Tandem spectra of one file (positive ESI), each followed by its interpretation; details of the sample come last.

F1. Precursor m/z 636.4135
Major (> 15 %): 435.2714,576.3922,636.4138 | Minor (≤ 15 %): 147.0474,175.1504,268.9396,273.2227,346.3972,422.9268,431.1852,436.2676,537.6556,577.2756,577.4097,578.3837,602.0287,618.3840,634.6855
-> Ion formula C35H58NO9+; adduct and structure open. This scan alone may not settle the call. Eluted at 207 s.

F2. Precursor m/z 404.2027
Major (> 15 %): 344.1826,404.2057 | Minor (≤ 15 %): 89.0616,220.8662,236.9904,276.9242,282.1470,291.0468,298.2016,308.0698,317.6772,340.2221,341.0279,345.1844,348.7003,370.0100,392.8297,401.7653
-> Tentative composition C20H31NNaO6+. This scan alone may not settle the call. Eluted at 198 s.

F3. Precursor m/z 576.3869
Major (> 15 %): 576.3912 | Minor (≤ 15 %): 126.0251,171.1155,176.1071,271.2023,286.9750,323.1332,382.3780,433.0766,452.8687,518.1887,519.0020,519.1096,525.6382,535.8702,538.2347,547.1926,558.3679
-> Tentative composition C33H54NO7+. This scan alone may not settle the call. Eluted at 205 s.

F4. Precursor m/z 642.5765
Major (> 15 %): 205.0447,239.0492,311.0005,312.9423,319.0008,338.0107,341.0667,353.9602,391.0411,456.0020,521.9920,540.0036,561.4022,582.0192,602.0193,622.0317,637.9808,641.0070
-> No confident match or formula. Eluted at 178 s.

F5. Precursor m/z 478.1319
Major (> 15 %): 256.0951 [C15H14NO3+],302.1011 [C16H16NO5+],303.1006 [C20H15O3+],475.1046,478.1374 [C22H24NO11+ precursor] | Minor (≤ 15 %): 214.0826,228.1035 [C14H14NO2+],257.1034 [C12H17O6+],284.0935 [C16H14NO4+],350.8714,390.1536 [C20H24NO7+ loss of C2O4],429.5249,434.0005,443.0120,445.4493,446.7745,455.7632,471.6580
-> Tentative composition C22H24NO11+. This scan alone may not settle the call. Estimated probability 0.84. Eluted at 180 s.

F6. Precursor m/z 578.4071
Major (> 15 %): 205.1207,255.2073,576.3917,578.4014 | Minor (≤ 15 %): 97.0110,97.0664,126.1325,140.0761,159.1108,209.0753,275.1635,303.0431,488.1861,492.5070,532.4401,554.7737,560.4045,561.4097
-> Tentative composition C33H56NO7+. This scan alone may not settle the call. Eluted at 207 s.

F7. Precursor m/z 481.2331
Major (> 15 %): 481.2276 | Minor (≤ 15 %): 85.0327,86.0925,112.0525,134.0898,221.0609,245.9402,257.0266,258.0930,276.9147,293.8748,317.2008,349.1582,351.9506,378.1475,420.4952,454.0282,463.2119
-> Tentative composition C25H34N2NaO6+. This ion alone may not settle the call. Eluted at 198 s.

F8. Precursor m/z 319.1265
Major (> 15 %): 138.0549 [C7H8NO2+],188.0693 [C11H10NO2+],214.0827,228.0976,255.1140 [C15H15N2O2+ loss of CH2O2 + H2O],256.0975 [C15H14NO3+ loss of CH5NO2],257.0930 [C14H13N2O3+ loss of C2H6O2],284.0844,299.1382,302.1006 [C16H16NO5+ loss of NH3],319.1301 [C16H19N2O5+ precursor] | Minor (≤ 15 %): 163.0568,166.0459,184.0589,200.1008,274.0887,278.1019 [C14H16NO5+ loss of C2H3N],303.1026
-> Tentative composition C16H19N2O5+. This scan alone may not settle the call. Estimated probability 0.70. Eluted at 197 s.

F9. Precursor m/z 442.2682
Major (> 15 %): 147.0435 [C9H7O2+],205.1331 [C12H17N2O+],206.1142 [C7H16N3O4+],277.1872,294.2148,440.2535,442.2709 [C25H36N3O4+ precursor] | Minor (≤ 15 %): 107.0493 [C7H7O+],149.0591 [C9H9O2+],207.1191,217.0700,262.0203,274.1013,276.1432,339.2183,352.8809,382.3666,424.2558
-> Tentative composition C25H36N3O4+. This scan alone may not settle the call. Estimated probability 0.79. Eluted at 156 s.

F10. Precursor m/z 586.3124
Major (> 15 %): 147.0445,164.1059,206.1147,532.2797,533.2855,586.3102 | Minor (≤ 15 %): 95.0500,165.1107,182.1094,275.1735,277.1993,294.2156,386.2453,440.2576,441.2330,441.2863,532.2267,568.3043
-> Formula candidates: C31H44N3O8+ 0.16. Precursor loses 3 H2O to 532.2797. Low-mass fragments fit 95.0500 C6H7O+. Eluted at 167 s.

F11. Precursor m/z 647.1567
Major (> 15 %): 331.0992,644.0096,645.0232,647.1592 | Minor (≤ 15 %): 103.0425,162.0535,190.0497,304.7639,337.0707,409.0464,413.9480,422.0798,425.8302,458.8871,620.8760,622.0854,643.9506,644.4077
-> Tentative composition C28H32NaO16+. Eluted at 177 s.

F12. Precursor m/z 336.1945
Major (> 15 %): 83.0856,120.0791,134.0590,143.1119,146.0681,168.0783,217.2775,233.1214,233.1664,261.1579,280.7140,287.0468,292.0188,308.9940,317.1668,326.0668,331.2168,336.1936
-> Tentative composition C17H26N3O4+. This scan alone may not settle the call. Some main peaks are unassigned, so the spectrum may be mixed. Eluted at 171 s.

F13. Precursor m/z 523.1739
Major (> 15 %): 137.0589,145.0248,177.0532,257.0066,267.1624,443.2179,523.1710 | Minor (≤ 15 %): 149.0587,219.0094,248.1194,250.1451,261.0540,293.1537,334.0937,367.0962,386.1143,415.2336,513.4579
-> Ion formula C24H31N2O9S+; adduct and structure open. This scan alone may not settle the call. Eluted at 175 s.

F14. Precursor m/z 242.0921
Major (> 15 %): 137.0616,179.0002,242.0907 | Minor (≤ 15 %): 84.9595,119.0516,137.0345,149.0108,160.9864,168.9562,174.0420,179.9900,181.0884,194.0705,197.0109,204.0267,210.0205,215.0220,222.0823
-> Not annotated. Eluted at 187 s.

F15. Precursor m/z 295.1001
Major (> 15 %): 85.0299,97.0289 [C5H5O2+],115.0400 [C5H7O3+],123.0369,133.0499 [C5H9O4+],145.0433 | Minor (≤ 15 %): 80.0607,119.0361,127.0386 [C6H7O3+],132.9610,192.8772,199.0592 [C9H11O5+ loss of C2H8O4],201.0051,234.0304,248.0887,253.0208,290.9942,293.1281
-> Ion formula C11H19O9+; adduct and structure open. This scan alone may not settle the call. Estimated probability 0.95. Eluted at 209 s.

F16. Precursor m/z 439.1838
Major (> 15 %): 119.0488 [C8H7O+],147.0411 [C4H7N2O4+],201.0534 [C12H9O3+],202.0588,206.1146,256.0614 [C14H10NO4+],294.2147,323.0870,422.1588 [C24H24NO6+ loss of NH3],439.1865 [C24H27N2O6+ precursor] | Minor (≤ 15 %): 129.1415,204.1034 [C12H14NO2+],237.0860 [C11H13N2O4+],274.1912,280.1487,291.0624 [C13H11N2O6+],292.1955,298.1041
-> Tentative composition C24H27N2O6+. This scan alone may not settle the call. Estimated probability 0.68. Eluted at 165 s.

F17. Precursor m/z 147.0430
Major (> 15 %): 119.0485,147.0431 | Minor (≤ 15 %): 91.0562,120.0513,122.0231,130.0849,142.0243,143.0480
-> Formula candidates: C9H7O2+ 0.73. Precursor loses CO to 119.0485. Eluted at 160 s.

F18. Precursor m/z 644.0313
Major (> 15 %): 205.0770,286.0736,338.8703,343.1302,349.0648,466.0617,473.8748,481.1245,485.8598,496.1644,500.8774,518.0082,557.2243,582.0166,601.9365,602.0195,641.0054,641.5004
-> Precursor loses C2H2O to 602.0195. Eluted at 192 s.

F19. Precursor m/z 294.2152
Major (> 15 %): 206.1163 [C12H16NO2+ loss of C4H12N2],277.1873,294.2151 [C16H28N3O2+ precursor] | Minor (≤ 15 %): 107.0485 [C7H7O+],120.0152,149.0571,154.0365,155.1061,207.1169,208.1261,222.1077,223.1476,224.1452,229.1052,249.1059,270.9658,271.0671,277.1147
-> Tentative composition C16H28N3O2+. This scan alone may not settle the call. Estimated probability 0.58. Eluted at 160 s.

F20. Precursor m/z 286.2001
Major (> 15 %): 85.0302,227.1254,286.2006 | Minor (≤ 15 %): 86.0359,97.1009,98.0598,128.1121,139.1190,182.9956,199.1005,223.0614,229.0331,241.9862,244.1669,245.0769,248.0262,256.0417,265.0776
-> Tentative composition C15H28NO4+. Eluted at 189 s.

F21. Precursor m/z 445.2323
Major (> 15 %): 137.0595 [C8H9O2+],250.1418,267.1679,445.2321 [C24H33N2O6+ precursor] | Minor (≤ 15 %): 89.1070,138.0618,179.0676 [C5H11N2O5+],249.1561,251.1437,252.1446,268.1713
-> [M+H]+ of C24H32N2O6; best candidate, uncertain: JBIR-94, COc1cc(CCC(=O)NCCCCNC(=O)CCc2ccc(O)c(OC)c2)ccc1O. Estimated probability 0.67. Eluted at 188 s.
Chance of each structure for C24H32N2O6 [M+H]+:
  JBIR-94, COc1cc(CCC(=O)NCCCCNC(=O)CCc2ccc(O)c(OC)c2)ccc1O: 0.67
  other: 0.33

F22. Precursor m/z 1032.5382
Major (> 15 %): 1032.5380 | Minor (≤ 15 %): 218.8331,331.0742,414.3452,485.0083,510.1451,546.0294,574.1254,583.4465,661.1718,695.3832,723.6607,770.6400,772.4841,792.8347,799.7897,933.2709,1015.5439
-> Tentative composition C50H82NO21+. Eluted at 205 s.

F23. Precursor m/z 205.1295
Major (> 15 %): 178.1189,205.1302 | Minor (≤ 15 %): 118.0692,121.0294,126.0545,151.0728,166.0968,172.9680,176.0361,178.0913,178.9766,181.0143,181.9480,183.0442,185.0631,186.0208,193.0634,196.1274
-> Tentative composition C10H18N2NaO+. This scan alone may not settle the call. Eluted at 181 s.

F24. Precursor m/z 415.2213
Major (> 15 %): 137.0568 [C3H9N2O4+],220.1304,221.1327,237.1573,250.1457 [C14H20NO3+],267.1696 [C14H23N2O3+],415.2203 [C23H31N2O5+ precursor] | Minor (≤ 15 %): 107.0484 [C7H7O+],116.0668,122.0327,151.0771,188.0694 [C11H10NO2+],221.0961 [C16H13O+],229.1499,250.0983,294.1045,372.0182,391.2289
-> C23H31N2O5+; most likely C23H30N2O5 as [M+H]+. No structure assigned. Class: Phenols. This scan alone may not settle the call. Estimated probability 0.91. Eluted at 184 s.
Chance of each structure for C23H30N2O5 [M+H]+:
  COc1cc(CCC(=O)NCCCCNC(=O)CCc2ccc(O)cc2)ccc1O (in silico): 0.18
  other: 0.82

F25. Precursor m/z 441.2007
Major (> 15 %): 145.0281 [C9H5O2+],177.0549 [C10H9O3+],265.1531 [C14H21N2O3+],441.2014 [C24H29N2O6+ precursor] | Minor (≤ 15 %): 89.1087 [C4H13N2+],117.0351,134.0404,143.9529,149.0572,169.0983,178.0551,261.7902,266.1547,289.0442 [C13H9N2O6+],296.0851,326.6987,348.1420 [C18H22NO6+ loss of C6H7N],376.9958
-> Likely Diferuloyl putrescine, COc1cc(C=CC(=O)NCCCCNC(=O)C=Cc2ccc(O)c(OC)c2)ccc1O or a close isomer (C24H28N2O6, [M+H]+). This scan alone may not settle the call. Estimated probability 0.71. Eluted at 209 s.
Chance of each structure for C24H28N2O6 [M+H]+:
  Diferuloyl putrescine, COc1cc(C=CC(=O)NCCCCNC(=O)C=Cc2ccc(O)c(OC)c2)ccc1O: 0.41
  COc1ccc(C=CC(=O)NCCCCNC(=O)C=Cc2ccc(OC)c(O)c2)cc1O: 0.15
  other: 0.44

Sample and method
Organism or sample type: Homo sapiens
Mass spectrometer: impact
Study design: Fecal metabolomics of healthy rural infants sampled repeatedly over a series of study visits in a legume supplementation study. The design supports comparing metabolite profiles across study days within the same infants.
Time: day 18
Method: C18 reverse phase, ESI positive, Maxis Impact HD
Clinical group: healthy
Material: feces
Extract: ethanol-water (9:1)
Title: Malawi Legume Study
MassIVE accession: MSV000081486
